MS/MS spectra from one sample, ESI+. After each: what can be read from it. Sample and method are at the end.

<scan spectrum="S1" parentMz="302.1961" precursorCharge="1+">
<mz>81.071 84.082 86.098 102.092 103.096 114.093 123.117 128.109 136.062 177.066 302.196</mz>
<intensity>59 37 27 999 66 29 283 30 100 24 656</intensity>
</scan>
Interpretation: Tentatively CC1(C)CC(OC(=O)CCC(=O)O)CC(C)(C)N1CCO (C15H27NO5, [M+H]+). RT 0.8 min.
Fragment ions: 81.071 = C6H9+ | 102.092 = C5H12NO+ | 123.117 = C9H15+ | 136.062 = C4H10NO4+ | 302.196 = precursor
Possible structures for C15H27NO5 [M+H]+ (probability): CC1(C)CC(OC(=O)CCC(=O)O)CC(C)(C)N1CCO 65% | CC1(C)CC(O)CC(C)(C)N1CCOC(=O)CCC(=O)O 5% | CCON1C(C)(C)CC(OC(=O)CCC(=O)O)CC1(C)C 4% | CC(O)N1C(C)(C)CC(OC(=O)CCC(=O)O)CC1(C)C 3% | other 23%

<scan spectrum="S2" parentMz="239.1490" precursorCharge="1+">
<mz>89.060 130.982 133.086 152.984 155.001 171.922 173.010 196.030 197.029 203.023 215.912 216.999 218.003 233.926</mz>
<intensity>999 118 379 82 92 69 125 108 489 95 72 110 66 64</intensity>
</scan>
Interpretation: Likely formula C10H22O6 ([M+H]+, ion C10H23O6+). RT 0.8 min.
Fragment ions: 89.060 = C4H9O2+
Possible structures for C10H22O6 [M+H]+ (probability): pentaethylene glycol, OCCOCCOCCOCCOCCO 43% | other 57%

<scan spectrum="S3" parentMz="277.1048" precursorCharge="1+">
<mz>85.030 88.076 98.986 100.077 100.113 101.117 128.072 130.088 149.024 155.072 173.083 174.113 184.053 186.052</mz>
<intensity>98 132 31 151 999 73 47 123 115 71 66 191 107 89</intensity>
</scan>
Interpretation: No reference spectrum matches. Formula: undetermined. Small ions: 130.088 C6H12NO2+, 100.113 C6H14N+, 88.076 C4H10NO+, 85.030 C4H5O2+. RT 0.8 min.

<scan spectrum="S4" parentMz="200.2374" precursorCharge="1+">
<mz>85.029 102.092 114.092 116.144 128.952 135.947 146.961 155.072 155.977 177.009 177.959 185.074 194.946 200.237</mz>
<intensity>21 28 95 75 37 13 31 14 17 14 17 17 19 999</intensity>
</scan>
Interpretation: Ion formula C13H30N+; adduct and structure open. RT 0.8 min.

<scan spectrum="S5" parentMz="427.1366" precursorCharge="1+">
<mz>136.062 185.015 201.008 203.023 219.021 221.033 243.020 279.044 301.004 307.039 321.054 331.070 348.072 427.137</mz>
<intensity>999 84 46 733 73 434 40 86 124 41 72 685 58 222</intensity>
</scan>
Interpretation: Best ion formula, uncertain: C18H28KO9+. This ion alone may not settle the call. Much of the strong signal is not assigned to this ion. RT 0.8 min.

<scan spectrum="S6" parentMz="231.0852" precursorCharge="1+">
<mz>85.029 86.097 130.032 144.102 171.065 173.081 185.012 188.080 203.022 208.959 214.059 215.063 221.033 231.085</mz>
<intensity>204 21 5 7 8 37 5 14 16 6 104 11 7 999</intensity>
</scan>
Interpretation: Likely formula C9H12N4O2 ([M+Na]+, ion C9H12N4NaO2+). This scan alone may not settle the call. RT 0.8 min.
Fragment ions: 85.029 = C4H5O2+ | 188.080 = C8H11N3NaO+ (loss of HNCO) | 214.059 = C9H9N3NaO2+ (loss of NH3) | 231.085 = precursor

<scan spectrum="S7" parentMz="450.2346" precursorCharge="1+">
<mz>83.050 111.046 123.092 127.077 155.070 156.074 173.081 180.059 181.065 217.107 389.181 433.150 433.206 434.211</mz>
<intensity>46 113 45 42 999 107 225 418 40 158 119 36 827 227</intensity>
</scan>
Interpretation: Tentatively 1,4,7,14,17,20-hexaoxacyclohexacosane-8,13,21,26-tetrone, O=C1CCCCC(=O)OCCOCCOC(=O)CCCCC(=O)OCCOCCO1 (C20H32O10, [M+NH4]+). RT 0.8 min.
Fragment ions: 83.050 = C5H7O+ | 111.046 = C6H7O2+ | 127.077 = C7H11O2+ | 389.181 = C18H29O9+ (loss of C2H7NO) | 433.206 = C20H33O10+ (loss of NH3)
Possible structures for C20H32O10 [M+NH4]+ (probability): 1,4,7,14,17,20-hexaoxacyclohexacosane-8,13,21,26-tetrone, O=C1CCCCC(=O)OCCOCCOC(=O)CCCCC(=O)OCCOCCO1 52% | other 48%

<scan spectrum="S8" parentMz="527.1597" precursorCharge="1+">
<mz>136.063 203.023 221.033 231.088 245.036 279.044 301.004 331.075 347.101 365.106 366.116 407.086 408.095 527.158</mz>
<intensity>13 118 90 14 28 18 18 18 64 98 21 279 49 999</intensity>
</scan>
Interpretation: [M+Na]+ of C18H32O16; a weak lead is Melezitose, OCC1OC(OC2C(O)C(CO)OC2(CO)OC2OC(CO)C(O)C(O)C2O)C(O)C(O)C1O or something close to it. RT 0.8 min.
Fragment ions: 231.088 = C10H15O6+ | 365.106 = C12H22NaO11+ | 407.086 = C15H19O13+ | 527.158 = precursor
Possible structures for C18H32O16 [M+Na]+ (probability): Melezitose, OCC1OC(OC2C(O)C(CO)OC2(CO)OC2OC(CO)C(O)C(O)C2O)C(O)C(O)C1O 52% | other 48%

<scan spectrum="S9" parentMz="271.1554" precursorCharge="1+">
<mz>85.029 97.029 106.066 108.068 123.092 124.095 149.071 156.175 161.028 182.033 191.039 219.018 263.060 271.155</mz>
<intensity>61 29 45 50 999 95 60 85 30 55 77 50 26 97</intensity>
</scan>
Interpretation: Best ion formula, uncertain: C15H19N4O+. RT 0.8 min.
Fragment ions: 106.066 = C7H8N+ | 123.092 = C7H11N2+ | 149.071 = C8H9N2O+ | 271.155 = precursor
Possible structures for C15H18N4O [M+H]+ (probability): 1,3-bis(5-amino-2-methylphenyl)urea, Cc1ccc(N)cc1NC(=O)Nc1cc(N)ccc1C 16% | 1,3-bis(3-amino-4-methylphenyl)urea, Cc1ccc(NC(=O)Nc2ccc(C)c(N)c2)cc1N 6% | other 78%

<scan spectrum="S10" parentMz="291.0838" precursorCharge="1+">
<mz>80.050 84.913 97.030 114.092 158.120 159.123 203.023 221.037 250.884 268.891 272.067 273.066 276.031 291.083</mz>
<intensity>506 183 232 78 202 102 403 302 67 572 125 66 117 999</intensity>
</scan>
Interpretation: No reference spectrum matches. Formula: undetermined. Small ions: 80.050 C5H6N+. RT 0.9 min.

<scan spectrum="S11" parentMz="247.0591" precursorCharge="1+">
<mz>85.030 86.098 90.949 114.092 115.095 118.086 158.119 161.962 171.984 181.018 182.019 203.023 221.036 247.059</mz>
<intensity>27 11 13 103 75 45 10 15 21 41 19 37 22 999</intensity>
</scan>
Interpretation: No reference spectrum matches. Formula: undetermined. Small ions: 118.086 C5H12NO2+, 86.098 C5H12N+, 85.030 C4H5O2+. RT 0.9 min.

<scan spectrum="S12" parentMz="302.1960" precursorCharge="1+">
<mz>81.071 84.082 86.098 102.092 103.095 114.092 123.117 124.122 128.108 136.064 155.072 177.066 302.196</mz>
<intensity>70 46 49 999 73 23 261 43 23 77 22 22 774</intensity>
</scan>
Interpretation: Tentatively CC1(C)CC(OC(=O)CCC(=O)O)CC(C)(C)N1CCO (C15H27NO5, [M+H]+). RT 0.9 min.
Fragment ions: 81.071 = C6H9+ | 84.082 = C5H10N+ | 86.098 = C5H12N+ | 102.092 = C5H12NO+ | 123.117 = C9H15+ | 302.196 = precursor
Possible structures for C15H27NO5 [M+H]+ (probability): CC1(C)CC(OC(=O)CCC(=O)O)CC(C)(C)N1CCO 65% | CC1(C)CC(O)CC(C)(C)N1CCOC(=O)CCC(=O)O 5% | CCON1C(C)(C)CC(OC(=O)CCC(=O)O)CC1(C)C 4% | CC(O)N1C(C)(C)CC(OC(=O)CCC(=O)O)CC1(C)C 3% | other 23%

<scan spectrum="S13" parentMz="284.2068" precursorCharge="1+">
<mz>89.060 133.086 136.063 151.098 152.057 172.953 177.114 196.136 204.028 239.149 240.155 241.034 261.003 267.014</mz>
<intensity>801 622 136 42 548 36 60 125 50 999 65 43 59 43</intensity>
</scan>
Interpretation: Best ion formula, uncertain: C12H30NO6+. RT 0.9 min.
Fragment ions: 89.060 = C4H9O2+ | 151.098 = C6H15O4+ | 152.057 = C4H10NO5+ | 196.136 = C11H18NO2+ (loss of CH12O4) | 239.149 = C10H23O6+ (loss of C2H7N)

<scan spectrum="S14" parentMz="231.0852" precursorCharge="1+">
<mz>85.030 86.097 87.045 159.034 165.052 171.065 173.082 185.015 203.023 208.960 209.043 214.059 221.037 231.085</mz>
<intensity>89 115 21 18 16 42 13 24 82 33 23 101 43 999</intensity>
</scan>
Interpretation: Best ion formula, uncertain: C9H12N4NaO2+. This scan alone may not settle the call. RT 0.9 min.

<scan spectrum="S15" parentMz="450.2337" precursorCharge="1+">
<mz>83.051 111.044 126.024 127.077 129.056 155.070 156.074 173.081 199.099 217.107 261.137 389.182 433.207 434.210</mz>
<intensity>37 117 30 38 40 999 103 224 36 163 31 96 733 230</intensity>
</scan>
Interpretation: Likely 1,4,7,14,17,20-hexaoxacyclohexacosane-8,13,21,26-tetrone, O=C1CCCCC(=O)OCCOCCOC(=O)CCCCC(=O)OCCOCCO1 (C20H32O10, [M+NH4]+). RT 0.9 min.
Fragment ions: 111.044 = C6H7O2+ | 389.182 = C18H29O9+ (loss of C2H7NO) | 433.207 = C20H33O10+ (loss of NH3)
Possible structures for C20H32O10 [M+NH4]+ (probability): 1,4,7,14,17,20-hexaoxacyclohexacosane-8,13,21,26-tetrone, O=C1CCCCC(=O)OCCOCCOC(=O)CCCCC(=O)OCCOCCO1 74% | other 26%

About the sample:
Source: Homo sapiens
MS platform: Q Exactive
Preparation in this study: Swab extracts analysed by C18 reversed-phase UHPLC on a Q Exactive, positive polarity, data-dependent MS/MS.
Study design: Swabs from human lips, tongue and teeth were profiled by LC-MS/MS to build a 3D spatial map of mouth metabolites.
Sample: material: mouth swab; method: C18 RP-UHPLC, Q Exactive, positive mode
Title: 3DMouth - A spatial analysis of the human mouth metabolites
